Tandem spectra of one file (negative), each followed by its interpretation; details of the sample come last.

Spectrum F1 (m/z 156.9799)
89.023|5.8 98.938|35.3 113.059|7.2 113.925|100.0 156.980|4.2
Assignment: Reads as inorganic or metal-containing ion. Retention 2051 s. Energy setting: 21.5.

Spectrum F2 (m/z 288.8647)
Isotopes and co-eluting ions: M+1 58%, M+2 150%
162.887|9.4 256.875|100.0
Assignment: Reads as inorganic or metal-containing ion. This scan alone may not settle the call. Retention 2051 s. Energy setting: 21.5.

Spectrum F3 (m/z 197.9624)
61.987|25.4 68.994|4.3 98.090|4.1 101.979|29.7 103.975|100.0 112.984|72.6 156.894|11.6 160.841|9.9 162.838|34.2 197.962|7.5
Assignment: Reads as inorganic or metal-containing ion. Retention 2052 s. Energy setting: 21.5.

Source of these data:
Organism or sample type: Solanum lycopersicum
Instrument: Thermo Q Exactive Plus Orbitrap
Material: roots
Extract: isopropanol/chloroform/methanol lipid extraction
Treatment: hypoxia (48 h waterlogging)
Method: C30 reversed phase, negative mode
Strain: Moneymaker
This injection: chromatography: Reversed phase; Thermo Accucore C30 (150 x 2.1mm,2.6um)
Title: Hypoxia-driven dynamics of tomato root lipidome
